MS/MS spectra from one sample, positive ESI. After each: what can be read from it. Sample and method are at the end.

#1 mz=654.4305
[81.0695,10] = C6H9+
[83.0851,9] = C6H11+
[85.1008,5] = C6H13+
[95.0848,10] = C7H11+
[97.0642,5] = C6H9O+
[109.1003,6] = C8H13+
[239.2352,5] = C16H31O+
[283.1889,5] = C16H27O4+
[313.2719,9] = C19H37O3+
[367.2815,16] = C22H39O4+
[381.2972,4] = C23H41O4+
[423.3427,12] = C26H47O4+
[513.4113,100] = C30H57O6+
Result: Best ion formula, uncertain: C32H65NO10P+. (p = 0.64). Eluted at 5.3 min.

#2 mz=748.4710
[81.0692,10] = C6H9+
[83.0848,4] = C6H11+
[85.1009,5] = C6H13+
[95.0850,9] = C7H11+
[109.1004,5] = C8H13+
[111.0431,13] = C6H7O2+
[123.1161,4] = C9H15+
[125.0590,4] = C7H9O2+
[135.1160,5] = C10H15+
[137.0588,85] = C8H9O2+
[137.1317,4] = C10H17+
[147.1160,8] = C11H15+
[149.0956,5] = C10H13O+
[161.0951,7] = C11H13O+
[163.1104,4] = C11H15O+
[175.1111,6] = C12H15O+
[179.1056,5] = C11H15O2+
[203.1786,12] = C15H23+
[213.1625,8] = C16H21+
[231.1726,20] = C16H23O+
[249.1835,19] = C16H25O2+
[277.1780,100] = C17H25O3+
[295.1889,27] = C17H27O4+
[313.2710,34] = C19H37O3+
[320.2198,10] = C19H30NO3+
[351.2145,14] = C20H31O5+
[589.4421,98] = C36H61O6+
[607.4553,22] = C36H63O7+
Result: Best ion formula, uncertain: C38H71NO11P+. (p = 0.52). Eluted at 5.4 min.

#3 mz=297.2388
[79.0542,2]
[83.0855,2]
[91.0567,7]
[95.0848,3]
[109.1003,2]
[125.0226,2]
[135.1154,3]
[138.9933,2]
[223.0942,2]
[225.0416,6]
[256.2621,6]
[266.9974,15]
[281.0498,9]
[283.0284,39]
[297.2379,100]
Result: Low-mass fragments fit 95.0848 C7H11+, 83.0855 C6H11+. Eluted at 5.4 min.

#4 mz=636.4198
[81.0695,20] = C6H9+
[83.0850,7] = C6H11+
[85.0642,5] = C5H9O+
[85.1007,7] = C6H13+
[95.0850,26] = C7H11+
[97.1004,5] = C7H13+
[109.1005,7] = C8H13+
[147.1160,8] = C11H15+
[165.1259,5] = C11H17O+
[208.1680,11] = C13H22NO+
[226.1787,6] = C13H24NO2+
[313.2712,6] = C19H37O3+
[380.1791,4] = C16H31NO7P+
[495.4005,100] = C30H55O5+
[618.4038,10]
Result: Tentatively the lipid PE 27:1;O (C32H62NO9P, [M+H]+). (p = 0.71). Eluted at 5.4 min.

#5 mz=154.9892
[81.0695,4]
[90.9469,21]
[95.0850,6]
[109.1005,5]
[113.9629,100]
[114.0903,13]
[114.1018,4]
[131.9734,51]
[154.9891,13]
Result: Probably not a sample metabolite as such: iron adduct ion, FeC4H7N2O+. (p = 0.92). Eluted at 5.5 min.

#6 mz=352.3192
[80.9474,6]
[81.0694,87] = C6H9+
[83.0853,16] = C6H11+
[85.0646,6] = C5H9O+
[93.0694,12] = C7H9+
[95.0849,73] = C7H11+
[97.1008,12] = C7H13+
[107.0851,9] = C8H11+
[109.1004,55] = C8H13+
[111.0798,7] = C7H11O+
[121.1007,17] = C9H13+
[123.0804,6] = C8H11O+
[123.1160,36] = C9H15+
[127.1115,7] = C8H15O+
[133.1002,8] = C10H13+
[135.1165,16] = C10H15+
[137.1321,17] = C10H17+
[141.1264,9] = C9H17O+
[149.1318,8] = C11H17+
[159.0636,25]
[189.1628,6] = C14H21+
[195.1379,7] = C12H19O2+
[289.2905,8]
[299.2715,8] = C22H35+ (loss of 2 H2O + NH3)
[317.2826,20] = C22H37O+ (loss of H2O + NH3)
[335.2921,100] = C22H39O2+ (loss of NH3)
[335.3302,7]
[352.3207,24] = C22H42NO2+ (precursor)
Result: Tentatively the lipid FA 22:3 (C22H38O2, [M+NH4]+). (p = 0.54). Eluted at 5.5 min.

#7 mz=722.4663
[79.0539,22] = C6H7+
[81.0695,20] = C6H9+
[83.0850,5] = C6H11+
[91.0532,5] = C7H7+
[93.0693,25] = C7H9+
[95.0849,19] = C7H11+
[105.0695,6] = C8H9+
[107.0846,11] = C8H11+
[109.1004,10] = C8H13+
[119.0849,6] = C9H11+
[121.1002,21] = C9H13+
[131.0848,5] = C10H11+
[133.1003,4] = C10H13+
[135.1156,8] = C10H15+
[149.1312,5] = C11H17+
[159.1158,8] = C12H15+
[304.2611,5] = C20H34NO+
[581.4536,100] = C38H61O4+
[581.5385,15]
Result: Best ion formula, uncertain: C40H69NO8P+. (p = 0.56). Eluted at 5.6 min.

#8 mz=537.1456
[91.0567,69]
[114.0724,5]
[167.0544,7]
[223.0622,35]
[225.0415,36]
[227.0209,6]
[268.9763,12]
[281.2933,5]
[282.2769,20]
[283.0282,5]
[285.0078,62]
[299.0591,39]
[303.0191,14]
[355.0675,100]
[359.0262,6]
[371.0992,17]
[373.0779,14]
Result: Reads as siloxane background ion. (p = 0.95). Eluted at 5.6 min.

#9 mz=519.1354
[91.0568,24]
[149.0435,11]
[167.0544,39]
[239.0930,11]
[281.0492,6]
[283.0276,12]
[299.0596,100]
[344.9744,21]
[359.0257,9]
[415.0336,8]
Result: Reads as siloxane background ion. (p = 0.95). Eluted at 5.6 min.

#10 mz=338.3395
[81.0695,29] = C6H9+
[83.0850,53] = C6H11+
[85.1007,16] = C6H13+
[86.0596,7] = C4H8NO+
[93.0691,11] = C7H9+
[95.0849,35] = C7H11+
[97.0641,12] = C6H9O+
[97.1005,60] = C7H13+
[100.0749,15] = C5H10NO+
[107.0849,19] = C8H11+
[109.1004,26] = C8H13+
[111.0796,19] = C7H11O+
[111.1161,28] = C8H15+
[114.0907,18] = C6H12NO+
[121.1004,29] = C9H13+
[123.1160,14] = C9H15+
[125.0952,13] = C8H13O+
[125.1314,10] = C9H17+
[128.1062,14] = C7H14NO+
[135.1159,32] = C10H15+
[139.1108,8] = C9H15O+
[142.1215,8] = C8H16NO+
[149.1316,22] = C11H17+
[163.1472,12] = C12H19+
[177.1627,7] = C13H21+
[303.3023,35] = C22H39+ (loss of H2O + NH3)
[321.3130,36] = C22H41O+ (loss of NH3)
[338.3393,100] = C22H44NO+ (precursor)
Result: Ion C22H44NO+, likely [M+H]+ of C22H43NO; structure open. Likely class: Fatty Acyls. (p = 0.98). Eluted at 5.6 min.

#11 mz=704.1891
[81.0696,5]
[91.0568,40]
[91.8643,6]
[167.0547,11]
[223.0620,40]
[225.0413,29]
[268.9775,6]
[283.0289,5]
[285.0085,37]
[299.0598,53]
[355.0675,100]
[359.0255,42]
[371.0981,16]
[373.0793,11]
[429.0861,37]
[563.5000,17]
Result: Reads as siloxane background ion. (p = 0.95). Eluted at 5.7 min.

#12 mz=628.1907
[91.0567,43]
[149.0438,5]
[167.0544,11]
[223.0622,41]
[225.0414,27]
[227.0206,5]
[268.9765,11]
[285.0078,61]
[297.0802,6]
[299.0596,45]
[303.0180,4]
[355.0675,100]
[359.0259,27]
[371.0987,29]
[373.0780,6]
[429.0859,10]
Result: Reads as siloxane background ion. (p = 0.95). Eluted at 5.7 min.

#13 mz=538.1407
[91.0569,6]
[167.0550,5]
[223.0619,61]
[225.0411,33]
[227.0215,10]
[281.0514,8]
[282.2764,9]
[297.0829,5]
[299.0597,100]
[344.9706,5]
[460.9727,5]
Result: Reads as siloxane background ion. (p = 0.95). Eluted at 5.8 min.

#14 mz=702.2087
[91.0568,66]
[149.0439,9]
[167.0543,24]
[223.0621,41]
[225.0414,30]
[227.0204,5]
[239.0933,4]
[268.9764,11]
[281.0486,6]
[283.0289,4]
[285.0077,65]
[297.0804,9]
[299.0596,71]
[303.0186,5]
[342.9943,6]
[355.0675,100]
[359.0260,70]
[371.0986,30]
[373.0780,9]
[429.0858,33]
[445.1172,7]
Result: Reads as siloxane background ion. (p = 0.95). Eluted at 5.9 min.

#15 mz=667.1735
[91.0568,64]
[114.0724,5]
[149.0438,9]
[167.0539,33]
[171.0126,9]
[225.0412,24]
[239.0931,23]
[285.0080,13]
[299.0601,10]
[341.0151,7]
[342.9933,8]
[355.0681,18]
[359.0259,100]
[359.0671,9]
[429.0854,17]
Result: Reads as siloxane background ion. (p = 0.95). Eluted at 5.9 min.

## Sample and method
Mass spectrometer: Q Exactive
Sample: run type: blank
Project: Bacterized roots 3 (missing samples)
MassIVE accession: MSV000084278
